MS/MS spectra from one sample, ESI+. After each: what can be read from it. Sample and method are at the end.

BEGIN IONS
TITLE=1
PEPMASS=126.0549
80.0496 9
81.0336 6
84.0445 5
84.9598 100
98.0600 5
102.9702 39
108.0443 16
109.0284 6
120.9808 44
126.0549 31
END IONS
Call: Ion C6H8NO2+, likely [M+H]+ of C6H7NO2; structure open. Some main peaks are unassigned, so the spectrum may be mixed. tR 83 s.

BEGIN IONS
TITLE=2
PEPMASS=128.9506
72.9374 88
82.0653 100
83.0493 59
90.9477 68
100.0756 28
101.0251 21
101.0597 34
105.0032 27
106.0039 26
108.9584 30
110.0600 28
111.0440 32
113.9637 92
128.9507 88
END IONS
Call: Likely inorganic or metal-containing ion. This scan alone may not settle the call. tR 79 s.

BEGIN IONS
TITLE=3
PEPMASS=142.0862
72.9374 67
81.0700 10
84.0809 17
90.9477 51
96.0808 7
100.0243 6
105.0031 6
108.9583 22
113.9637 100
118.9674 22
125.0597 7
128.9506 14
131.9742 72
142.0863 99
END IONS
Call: Ion formula probably C7H12NO2+. Some main peaks are unassigned, so the spectrum may be mixed. tR 78 s.

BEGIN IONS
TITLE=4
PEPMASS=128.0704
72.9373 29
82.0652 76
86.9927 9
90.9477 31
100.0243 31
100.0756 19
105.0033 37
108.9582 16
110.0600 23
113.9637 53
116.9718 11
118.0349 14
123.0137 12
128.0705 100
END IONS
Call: Ion formula C6H10NO2+; adduct and structure open. tR 76 s.

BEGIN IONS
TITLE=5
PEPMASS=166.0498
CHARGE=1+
95.0491 10 C6H7O+ (loss of C2HNO2)
108.0444 8 C6H6NO+ (loss of C2H2O2)
110.0601 12 C6H8NO+ (loss of C2O2)
120.0808 14
122.0601 5 C7H8NO+ (loss of CO2)
123.0440 4 C7H7O2+ (loss of HNCO)
124.0754 2
138.0551 8 C7H8NO2+ (loss of CO)
138.0915 2
142.9671 7
148.0758 3
151.0264 6 C7H5NO3+•
161.0296 2
166.0500 100 C8H8NO3+ precursor
END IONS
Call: Ion C8H8NO3+, likely [M+H]+ of C8H7NO3; structure open. tR 78 s.
Ranked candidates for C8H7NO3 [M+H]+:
0.45 Coixol, COc1ccc2nc(O)oc2c1
0.11 5-methoxy-3H-1,3-benzoxazol-2-one, COc1ccc2oc(=O)[nH]c2c1
0.44 other

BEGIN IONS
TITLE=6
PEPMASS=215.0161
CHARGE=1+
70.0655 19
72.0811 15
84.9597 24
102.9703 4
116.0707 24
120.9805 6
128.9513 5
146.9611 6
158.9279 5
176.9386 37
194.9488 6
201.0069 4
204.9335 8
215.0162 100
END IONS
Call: Likely inorganic or metal-containing ion. This scan alone may not settle the call. tR 77 s.

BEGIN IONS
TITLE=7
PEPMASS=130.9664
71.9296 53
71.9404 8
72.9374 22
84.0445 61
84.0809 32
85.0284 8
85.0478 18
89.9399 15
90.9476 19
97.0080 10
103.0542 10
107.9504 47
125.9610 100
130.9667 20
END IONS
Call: Probably not a sample metabolite as such: iron adduct ion, FeC2H5NO2+. tR 73 s.

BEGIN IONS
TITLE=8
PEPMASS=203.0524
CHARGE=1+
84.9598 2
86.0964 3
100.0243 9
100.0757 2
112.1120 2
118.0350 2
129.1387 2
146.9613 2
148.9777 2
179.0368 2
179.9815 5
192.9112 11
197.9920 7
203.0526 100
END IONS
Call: No formula scored well. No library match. tR 77 s.

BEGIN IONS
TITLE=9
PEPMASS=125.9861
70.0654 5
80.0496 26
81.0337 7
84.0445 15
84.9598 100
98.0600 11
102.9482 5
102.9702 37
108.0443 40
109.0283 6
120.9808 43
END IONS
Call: Probably not a sample metabolite as such: calcium adduct ion, CaC3H4NO2+. tR 71 s.

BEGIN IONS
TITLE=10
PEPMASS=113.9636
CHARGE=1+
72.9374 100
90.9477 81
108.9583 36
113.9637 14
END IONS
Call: Probably not a sample metabolite as such: iron adduct ion, FeC2H4NO+. tR 84 s.

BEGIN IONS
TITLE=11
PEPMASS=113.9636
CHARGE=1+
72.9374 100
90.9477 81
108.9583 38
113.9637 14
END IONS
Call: Probably not a sample metabolite as such: iron adduct ion, FeC2H4NO+. tR 75 s.

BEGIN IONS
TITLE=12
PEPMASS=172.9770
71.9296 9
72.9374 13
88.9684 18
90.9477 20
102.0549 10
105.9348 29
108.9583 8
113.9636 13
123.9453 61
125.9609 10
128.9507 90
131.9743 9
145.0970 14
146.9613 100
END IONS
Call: Likely inorganic or metal-containing ion. tR 74 s.

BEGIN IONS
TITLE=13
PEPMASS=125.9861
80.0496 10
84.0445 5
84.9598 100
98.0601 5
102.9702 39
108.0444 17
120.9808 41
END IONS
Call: Probably not a sample metabolite as such: calcium adduct ion, CaC3H4NO2+. tR 81 s.

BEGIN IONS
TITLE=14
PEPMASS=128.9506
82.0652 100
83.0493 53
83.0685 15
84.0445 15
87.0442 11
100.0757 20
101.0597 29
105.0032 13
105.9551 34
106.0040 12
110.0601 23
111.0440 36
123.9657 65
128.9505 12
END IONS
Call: Likely inorganic or metal-containing ion. This scan alone may not settle the call. tR 70 s.

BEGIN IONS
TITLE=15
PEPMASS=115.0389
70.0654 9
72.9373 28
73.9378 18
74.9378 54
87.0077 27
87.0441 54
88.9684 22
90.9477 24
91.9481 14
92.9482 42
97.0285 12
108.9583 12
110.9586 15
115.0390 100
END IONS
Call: Losses from the precursor: H2O to 97.0285, CO to 87.0441, C2H4 to 87.0077. Small ions: 97.0285 C5H5O2+, 87.0441 C4H7O2+, 87.0077 C3H3O3+. No formula scored well. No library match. tR 84 s.

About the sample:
MS platform: Q Exactive
Study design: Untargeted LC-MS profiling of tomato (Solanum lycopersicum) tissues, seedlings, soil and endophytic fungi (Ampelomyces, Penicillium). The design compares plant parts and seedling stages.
Run type: blank
Method: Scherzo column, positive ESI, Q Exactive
Study: Tomato Endophyte Positive Mode
MassIVE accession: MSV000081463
